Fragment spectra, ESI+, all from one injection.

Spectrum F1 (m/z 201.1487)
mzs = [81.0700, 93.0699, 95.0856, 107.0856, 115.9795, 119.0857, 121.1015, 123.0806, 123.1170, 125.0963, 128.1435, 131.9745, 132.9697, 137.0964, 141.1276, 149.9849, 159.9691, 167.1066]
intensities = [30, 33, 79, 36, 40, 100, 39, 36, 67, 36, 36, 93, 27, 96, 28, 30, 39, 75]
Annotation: Mass differences fit C2H4O2 to 141.1276. Low-mass fragments fit 141.1276 C9H17O+, 128.1435 C8H18N+, 125.0963 C8H13O+, 123.1170 C9H15+, 95.0856 C7H11+, 81.0700 C6H9+. No confident formula. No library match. RT = 174 s

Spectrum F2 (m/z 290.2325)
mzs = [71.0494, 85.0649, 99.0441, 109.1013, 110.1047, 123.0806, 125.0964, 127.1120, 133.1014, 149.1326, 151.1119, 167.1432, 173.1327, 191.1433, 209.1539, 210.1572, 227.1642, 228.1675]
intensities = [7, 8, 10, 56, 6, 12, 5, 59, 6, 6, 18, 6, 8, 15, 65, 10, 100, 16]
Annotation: Likely formula C15H28O4 ([M+NH4]+, ion C15H32NO4+). RT = 174 s.
Peak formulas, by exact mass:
- m/z 71.0494 C4H7O+
- m/z 85.0649 C5H9O+
- m/z 99.0441 C5H7O2+ (C10H25NO2 lost)
- m/z 109.1013 C8H13+ (C7H19NO4 lost)
- m/z 123.0806 C8H11O+ (C7H21NO3 lost)
- m/z 125.0964 C8H13O+ (C7H19NO3 lost)
- m/z 127.1120 C8H15O+ (C7H17NO3 lost)
- m/z 133.1014 C10H13+ (C5H19NO4 lost)
- m/z 149.1326 C11H17+ (C4H15NO4 lost)
- m/z 151.1119 C10H15O+ (C5H17NO3 lost)
- m/z 173.1327 C13H17+ (C2H15NO4 lost)
- m/z 191.1433 C13H19O+ (C2H13NO3 lost)
- m/z 209.1539 C13H21O2+ (C2H11NO2 lost)
- m/z 227.1642 C13H23O3+ (C2H9NO lost)

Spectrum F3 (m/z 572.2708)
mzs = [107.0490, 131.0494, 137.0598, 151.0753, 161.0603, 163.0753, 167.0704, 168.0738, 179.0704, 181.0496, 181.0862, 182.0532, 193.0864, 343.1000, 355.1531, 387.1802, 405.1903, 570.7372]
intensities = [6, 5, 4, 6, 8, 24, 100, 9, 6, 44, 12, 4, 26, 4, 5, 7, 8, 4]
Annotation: [M+NH4]+ of C27H38O12; a weak lead is Ssioriside, COc1cc(CC(CO)C(COC2OCC(O)C(O)C2O)Cc2cc(OC)c(O)c(OC)c2)cc(OC)c1O or something close to it. RT = 175 s.
Peak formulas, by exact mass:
- m/z 107.0490 C7H7O+
- m/z 131.0494 C9H7O+
- m/z 137.0598 C8H9O2+
- m/z 151.0753 C9H11O2+
- m/z 161.0603 C10H9O2+
- m/z 163.0753 C10H11O2+
- m/z 167.0704 C9H11O3+
- m/z 179.0704 C10H11O3+
- m/z 181.0496 C9H9O4+
- m/z 181.0862 C10H13O3+
- m/z 193.0864 C11H13O3+
- m/z 405.1903 C22H29O7+ (C5H13NO5 lost)
Candidates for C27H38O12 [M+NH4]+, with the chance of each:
- Ssioriside, COc1cc(CC(CO)C(COC2OCC(O)C(O)C2O)Cc2cc(OC)c(O)c(OC)c2)cc(OC)c1O 0.66
- not listed 0.34

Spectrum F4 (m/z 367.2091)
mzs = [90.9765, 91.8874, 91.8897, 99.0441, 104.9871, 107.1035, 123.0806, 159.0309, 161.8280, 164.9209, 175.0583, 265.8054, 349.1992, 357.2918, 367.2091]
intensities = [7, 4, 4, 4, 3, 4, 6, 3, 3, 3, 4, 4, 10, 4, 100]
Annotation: Tentative composition C18H32NaO6+. RT = 175 s

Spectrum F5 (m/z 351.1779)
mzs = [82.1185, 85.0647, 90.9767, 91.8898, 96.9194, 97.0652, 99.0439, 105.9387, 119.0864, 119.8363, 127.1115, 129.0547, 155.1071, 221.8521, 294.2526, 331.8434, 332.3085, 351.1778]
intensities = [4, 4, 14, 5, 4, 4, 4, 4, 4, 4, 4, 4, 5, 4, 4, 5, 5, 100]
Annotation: Tentative composition C17H28NaO6+. A better scan would help confirm this. RT = 177 s

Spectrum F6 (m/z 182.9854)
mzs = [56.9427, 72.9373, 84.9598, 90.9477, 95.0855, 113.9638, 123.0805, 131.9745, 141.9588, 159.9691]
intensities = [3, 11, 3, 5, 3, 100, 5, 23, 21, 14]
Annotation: Reads as inorganic or metal-containing ion. RT = 177 s

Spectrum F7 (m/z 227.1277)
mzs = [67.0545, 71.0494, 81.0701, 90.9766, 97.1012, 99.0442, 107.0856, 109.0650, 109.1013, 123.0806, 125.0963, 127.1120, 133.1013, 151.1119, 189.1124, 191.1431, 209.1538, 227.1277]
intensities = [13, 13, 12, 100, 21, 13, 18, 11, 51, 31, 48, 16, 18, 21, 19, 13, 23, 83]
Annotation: Ion formula C12H19O4+; adduct and structure open. Possibly formed in the source. RT = 178 s.
Peak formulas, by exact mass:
- m/z 67.0545 C5H7+ (C7H12O4 lost)
- m/z 71.0494 C4H7O+ (C8H12O3 lost)
- m/z 81.0701 C6H9+ (C6H10O4 lost)
- m/z 97.1012 C7H13+ (C5H6O4 lost)
- m/z 99.0442 C5H7O2+ (C7H12O2 lost)
- m/z 107.0856 C8H11+ (C4H8O4 lost)
- m/z 109.0650 C7H9O+ (C5H10O3 lost)
- m/z 109.1013 C8H13+ (C4H6O4 lost)
- m/z 123.0806 C8H11O+ (C4H8O3 lost)
- m/z 125.0963 C8H13O+ (C4H6O3 lost)
- m/z 127.1120 C8H15O+ (C4H4O3 lost)
- m/z 133.1013 C10H13+ (C2H6O4 lost)
- m/z 151.1119 C10H15O+ (C2H4O3 lost)
- m/z 189.1124 C9H17O4+ (C3H2 lost)
- m/z 227.1277 C12H19O4+ precursor

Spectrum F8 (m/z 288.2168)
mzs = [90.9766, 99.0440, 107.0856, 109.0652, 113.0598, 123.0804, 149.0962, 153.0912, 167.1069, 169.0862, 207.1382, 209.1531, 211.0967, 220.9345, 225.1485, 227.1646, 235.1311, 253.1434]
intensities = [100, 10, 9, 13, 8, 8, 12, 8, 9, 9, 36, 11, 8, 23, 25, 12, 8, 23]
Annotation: Tentative composition C15H30NO4+. Much of the strong signal is not assigned to this ion. RT = 178 s

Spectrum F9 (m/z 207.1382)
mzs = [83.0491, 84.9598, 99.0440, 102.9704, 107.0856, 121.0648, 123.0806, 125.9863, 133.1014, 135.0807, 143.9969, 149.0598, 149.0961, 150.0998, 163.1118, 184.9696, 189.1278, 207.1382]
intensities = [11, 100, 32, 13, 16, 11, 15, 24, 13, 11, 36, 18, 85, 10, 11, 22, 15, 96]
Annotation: Ion formula C13H19O2+; adduct and structure open. RT = 179 s.
Peak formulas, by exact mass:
- m/z 83.0491 C5H7O+ (C8H12O lost)
- m/z 99.0440 C5H7O2+ (C8H12 lost)
- m/z 107.0856 C8H11+ (C5H8O2 lost)
- m/z 121.0648 C8H9O+ (C5H10O lost)
- m/z 123.0806 C8H11O+ (C5H8O lost)
- m/z 133.1014 C10H13+ (C3H6O2 lost)
- m/z 135.0807 C9H11O+ (C4H8O lost)
- m/z 149.0598 C9H9O2+ (C4H10 lost)
- m/z 149.0961 C10H13O+ (C3H6O lost)
- m/z 163.1118 C11H15O+ (C2H4O lost)
- m/z 189.1278 C13H17O+ (H2O lost)
- m/z 207.1382 C13H19O2+ precursor

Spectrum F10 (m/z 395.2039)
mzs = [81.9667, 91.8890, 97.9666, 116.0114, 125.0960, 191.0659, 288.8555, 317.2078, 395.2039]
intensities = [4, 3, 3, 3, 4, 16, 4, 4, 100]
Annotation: Ion formula C19H32NaO7+; adduct and structure open. Another ion of the same compound would help confirm this. RT = 180 s

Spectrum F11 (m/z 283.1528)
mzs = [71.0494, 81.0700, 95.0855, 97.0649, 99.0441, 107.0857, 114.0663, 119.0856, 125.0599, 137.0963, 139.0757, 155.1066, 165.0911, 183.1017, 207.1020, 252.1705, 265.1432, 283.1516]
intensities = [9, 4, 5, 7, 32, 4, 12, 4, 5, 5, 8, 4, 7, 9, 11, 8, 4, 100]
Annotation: Mass differences fit H2O to 265.1432. Low-mass fragments fit 155.1066 C9H15O2+, 139.0757 C8H11O2+, 137.0963 C9H13O+, 125.0599 C7H9O2+, 119.0856 C9H11+, 114.0663 C4H8N3O+, 107.0857 C8H11+, 99.0441 C5H7O2+, 97.0649 C6H9O+, 95.0855 C7H11+, 81.0700 C6H9+, 71.0494 C4H7O+. No confident formula. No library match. RT = 180 s

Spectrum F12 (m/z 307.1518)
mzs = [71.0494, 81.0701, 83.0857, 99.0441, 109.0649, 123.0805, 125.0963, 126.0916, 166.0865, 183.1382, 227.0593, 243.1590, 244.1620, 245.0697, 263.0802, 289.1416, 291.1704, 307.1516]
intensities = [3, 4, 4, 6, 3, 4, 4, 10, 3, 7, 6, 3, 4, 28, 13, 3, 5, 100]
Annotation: Tentative composition C15H24NaO5+. A better scan would help confirm this. RT = 182 s

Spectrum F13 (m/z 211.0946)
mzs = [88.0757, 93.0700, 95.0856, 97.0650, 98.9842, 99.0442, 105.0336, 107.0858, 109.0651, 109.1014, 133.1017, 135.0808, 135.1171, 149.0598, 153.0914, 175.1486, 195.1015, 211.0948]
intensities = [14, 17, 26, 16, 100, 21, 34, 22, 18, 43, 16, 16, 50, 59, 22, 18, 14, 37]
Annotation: Tentative composition C9H16NaO4+. Another ion of the same compound would help confirm this. RT = 182 s.
Peak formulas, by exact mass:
- m/z 93.0700 C7H9+ (C2H7NaO4 lost)
- m/z 95.0856 C7H11+ (C2H5NaO4 lost)
- m/z 97.0650 C6H9O+ (C3H7NaO3 lost)
- m/z 99.0442 C5H7O2+ (C4H9NaO2 lost)
- m/z 105.0336 C7H5O+ (C2H11NaO3 lost)
- m/z 107.0858 C8H11+ (CH5NaO4 lost)
- m/z 109.0651 C7H9O+ (C2H7NaO3 lost)
- m/z 109.1014 C8H13+ (CH3NaO4 lost)
- m/z 135.0808 C9H11O+ (H5NaO3 lost)
- m/z 153.0914 C9H13O2+ (H3NaO2 lost)
- m/z 211.0948 C9H16NaO4+ precursor

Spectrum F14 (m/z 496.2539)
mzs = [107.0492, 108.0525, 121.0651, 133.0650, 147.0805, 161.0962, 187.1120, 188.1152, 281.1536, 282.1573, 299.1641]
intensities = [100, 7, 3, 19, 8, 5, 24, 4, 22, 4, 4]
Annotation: [M+NH4]+ of C25H34O9; a weak lead is OCC1OC(OC(CCc2ccc(O)cc2)CC(O)CCc2ccc(O)cc2)C(O)C(O)C1O or something close to it. RT = 183 s.
Peak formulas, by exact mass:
- m/z 107.0492 C7H7O+
- m/z 133.0650 C9H9O+
- m/z 147.0805 C10H11O+
- m/z 161.0962 C11H13O+
- m/z 187.1120 C13H15O+
- m/z 299.1641 C19H23O3+ (C6H15NO6 lost)
Candidates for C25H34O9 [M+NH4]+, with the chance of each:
- OCC1OC(OC(CCc2ccc(O)cc2)CC(O)CCc2ccc(O)cc2)C(O)C(O)C1O 0.52
- OCC1OC(OC(CCc2ccc(O)cc2)C(O)CCCc2ccc(O)cc2)C(O)C(O)C1O 0.06
- not listed 0.42

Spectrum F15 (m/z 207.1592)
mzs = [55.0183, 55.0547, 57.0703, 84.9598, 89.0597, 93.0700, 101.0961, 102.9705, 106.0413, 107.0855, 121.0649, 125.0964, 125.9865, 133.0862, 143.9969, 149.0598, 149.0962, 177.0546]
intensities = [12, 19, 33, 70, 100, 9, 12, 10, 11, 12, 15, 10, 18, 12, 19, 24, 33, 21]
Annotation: [M+H]+ of C10H22O4, probably Triethylene glycol monobutyl ether, CCCCOCCOCCOCCO. RT = 183 s

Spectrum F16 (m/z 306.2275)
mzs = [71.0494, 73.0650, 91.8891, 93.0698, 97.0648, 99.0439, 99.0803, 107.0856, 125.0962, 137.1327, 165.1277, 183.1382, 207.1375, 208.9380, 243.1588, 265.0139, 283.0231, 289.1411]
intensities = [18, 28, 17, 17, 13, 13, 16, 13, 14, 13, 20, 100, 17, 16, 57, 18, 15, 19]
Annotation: Tentative composition C15H32NO5+. Another ion of the same compound would help confirm this. RT = 184 s.
Peak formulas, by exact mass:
- m/z 71.0494 C4H7O+
- m/z 73.0650 C4H9O+
- m/z 93.0698 C7H9+
- m/z 97.0648 C6H9O+
- m/z 99.0439 C5H7O2+
- m/z 99.0803 C6H11O+
- m/z 107.0856 C8H11+ (C7H21NO5 lost)
- m/z 125.0962 C8H13O+ (C7H19NO4 lost)
- m/z 137.1327 C10H17+ (C5H15NO5 lost)
- m/z 165.1277 C11H17O+ (C4H15NO4 lost)
- m/z 207.1375 C13H19O2+ (C2H13NO3 lost)
- m/z 243.1588 C13H23O4+ (C2H9NO lost)

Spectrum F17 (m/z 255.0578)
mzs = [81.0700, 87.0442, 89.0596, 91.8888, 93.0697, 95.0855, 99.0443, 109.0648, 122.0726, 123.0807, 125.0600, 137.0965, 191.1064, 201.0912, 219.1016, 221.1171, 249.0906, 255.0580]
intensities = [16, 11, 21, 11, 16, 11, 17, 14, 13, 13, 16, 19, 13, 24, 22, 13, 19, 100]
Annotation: Low-mass fragments fit 99.0443 C5H7O2+, 89.0596 C4H9O2+, 87.0442 C4H7O2+. No confident formula. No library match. RT = 186 s

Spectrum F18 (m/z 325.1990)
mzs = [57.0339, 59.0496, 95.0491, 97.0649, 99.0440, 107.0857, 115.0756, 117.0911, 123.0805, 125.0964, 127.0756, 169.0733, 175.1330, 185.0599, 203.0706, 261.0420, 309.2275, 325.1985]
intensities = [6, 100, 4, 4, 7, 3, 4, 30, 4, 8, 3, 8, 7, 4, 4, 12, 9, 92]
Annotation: Likely formula C16H30O5 ([M+Na]+, ion C16H30NaO5+). Another ion of the same compound would help confirm this. RT = 186 s.
Peak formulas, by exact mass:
- m/z 57.0339 C3H5O+
- m/z 59.0496 C3H7O+
- m/z 95.0491 C6H7O+
- m/z 99.0440 C5H7O2+
- m/z 117.0911 C6H13O2+
- m/z 123.0805 C8H11O+
- m/z 125.0964 C8H13O+
- m/z 175.1330 C9H19O3+ (C7H11NaO2 lost)
- m/z 325.1985 C16H30NaO5+ precursor

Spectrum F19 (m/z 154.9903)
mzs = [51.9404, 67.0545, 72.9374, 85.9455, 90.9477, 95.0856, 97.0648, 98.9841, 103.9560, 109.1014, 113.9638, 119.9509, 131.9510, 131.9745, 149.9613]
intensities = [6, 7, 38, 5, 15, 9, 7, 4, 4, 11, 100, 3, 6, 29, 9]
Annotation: Reads as inorganic or metal-containing ion. RT = 186 s

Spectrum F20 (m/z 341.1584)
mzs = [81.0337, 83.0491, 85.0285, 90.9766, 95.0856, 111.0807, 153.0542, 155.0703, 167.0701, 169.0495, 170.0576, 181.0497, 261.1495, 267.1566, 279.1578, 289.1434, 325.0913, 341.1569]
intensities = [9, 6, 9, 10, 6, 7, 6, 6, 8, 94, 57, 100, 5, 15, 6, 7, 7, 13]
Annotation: Low-mass fragments fit 155.0703 C8H11O3+, 111.0807 C7H11O+, 95.0856 C7H11+, 85.0285 C4H5O2+, 83.0491 C5H7O+, 81.0337 C5H5O+. Tentative formulas, best first: C17H25O7+ (score 0.13, explains 74%). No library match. RT = 186 s

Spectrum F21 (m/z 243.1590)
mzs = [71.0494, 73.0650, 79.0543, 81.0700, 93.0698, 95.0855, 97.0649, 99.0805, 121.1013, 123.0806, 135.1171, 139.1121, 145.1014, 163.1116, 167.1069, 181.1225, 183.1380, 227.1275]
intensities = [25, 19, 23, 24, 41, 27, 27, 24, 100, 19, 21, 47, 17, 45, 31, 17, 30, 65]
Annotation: Likely formula C13H22O4 ([M+H]+, ion C13H23O4+). RT = 187 s.
Peak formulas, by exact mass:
- m/z 71.0494 C4H7O+ (C9H16O3 lost)
- m/z 73.0650 C4H9O+ (C9H14O3 lost)
- m/z 79.0543 C6H7+ (C7H16O4 lost)
- m/z 81.0700 C6H9+ (C7H14O4 lost)
- m/z 93.0698 C7H9+ (C6H14O4 lost)
- m/z 95.0855 C7H11+ (C6H12O4 lost)
- m/z 97.0649 C6H9O+ (C7H14O3 lost)
- m/z 99.0805 C6H11O+ (C7H12O3 lost)
- m/z 121.1013 C9H13+ (C4H10O4 lost)
- m/z 123.0806 C8H11O+ (C5H12O3 lost)
- m/z 135.1171 C10H15+ (C3H8O4 lost)
- m/z 139.1121 C9H15O+ (C4H8O3 lost)
- m/z 145.1014 C11H13+ (C2H10O4 lost)
- m/z 163.1116 C11H15O+ (C2H8O3 lost)
- m/z 167.1069 C10H15O2+ (C3H8O2 lost)
- m/z 181.1225 C11H17O2+ (C2H6O2 lost)
- m/z 183.1380 C11H19O2+ (C2H4O2 lost)
- m/z 227.1275 C12H19O4+ (CH4 lost)

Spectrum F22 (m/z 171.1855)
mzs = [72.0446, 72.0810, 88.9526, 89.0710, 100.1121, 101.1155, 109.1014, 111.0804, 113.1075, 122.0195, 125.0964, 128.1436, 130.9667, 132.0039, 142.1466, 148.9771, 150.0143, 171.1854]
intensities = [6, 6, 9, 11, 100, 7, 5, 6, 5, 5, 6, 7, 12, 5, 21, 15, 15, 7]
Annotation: Likely formula C10H22N2 ([M+H]+, ion C10H23N2+). RT = 188 s.
Peak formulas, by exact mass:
- m/z 72.0810 C4H10N+ (C6H13N lost)
- m/z 100.1121 C6H14N+ (C4H9N lost)
- m/z 113.1075 C6H13N2+ (C4H10 lost)
- m/z 128.1436 C8H18N+ (C2H5N lost)
- m/z 171.1854 C10H23N2+ precursor
Candidates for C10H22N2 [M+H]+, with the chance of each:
- N,N,N',N'-tetraethylethene-1,2-diamine, CCN(C=CN(CC)CC)CC 0.17
- not listed 0.83

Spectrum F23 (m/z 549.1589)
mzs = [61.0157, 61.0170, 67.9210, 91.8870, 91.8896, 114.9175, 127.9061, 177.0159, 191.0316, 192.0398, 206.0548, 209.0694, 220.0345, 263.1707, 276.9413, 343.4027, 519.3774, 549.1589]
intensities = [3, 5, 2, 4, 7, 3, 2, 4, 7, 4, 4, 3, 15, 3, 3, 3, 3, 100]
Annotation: Ion formula C24H30NaO13+; adduct and structure open. Another ion of the same compound would help confirm this. RT = 188 s

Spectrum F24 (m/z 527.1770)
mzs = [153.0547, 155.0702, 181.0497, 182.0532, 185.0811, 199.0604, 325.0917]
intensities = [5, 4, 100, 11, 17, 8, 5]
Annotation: [M+H]+ of C24H30O13; a weak lead is COc1cc(C(=O)OCC2OC(Oc3cc(OC)c(OC)c(OC)c3)C(O)C(O)C2O)cc(OC)c1O or something close to it. RT = 188 s.
Peak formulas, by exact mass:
- m/z 153.0547 C8H9O3+
- m/z 181.0497 C9H9O4+
- m/z 185.0811 C9H13O4+
- m/z 199.0604 C9H11O5+
- m/z 325.0917 C15H17O8+
Candidates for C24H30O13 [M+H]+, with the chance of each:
- COc1cc(C(=O)OCC2OC(Oc3cc(OC)c(OC)c(OC)c3)C(O)C(O)C2O)cc(OC)c1O 0.12
- COc1cc(OC)c(OC2OC(COC(=O)c3cc(OC)c(O)c(OC)c3)C(O)C(O)C2O)c(OC)c1 (in silico) 0.04
- not listed 0.84

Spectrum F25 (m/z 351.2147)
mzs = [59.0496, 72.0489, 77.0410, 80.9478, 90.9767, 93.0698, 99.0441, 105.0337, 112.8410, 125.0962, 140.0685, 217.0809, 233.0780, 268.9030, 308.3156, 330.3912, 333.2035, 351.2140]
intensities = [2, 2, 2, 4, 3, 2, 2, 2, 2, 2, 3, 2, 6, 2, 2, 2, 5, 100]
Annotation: Tentative composition C18H32NaO5+. Another ion of the same compound would help confirm this. RT = 190 s

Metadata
Species: Homo sapiens
Instrument: Q Exactive
Preparation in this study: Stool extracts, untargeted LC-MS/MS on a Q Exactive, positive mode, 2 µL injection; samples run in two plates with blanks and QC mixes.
Clinical group: schizophrenia
Method: positive mode, Q Exactive
Material: stool
Title: Schizophrenia and aging study
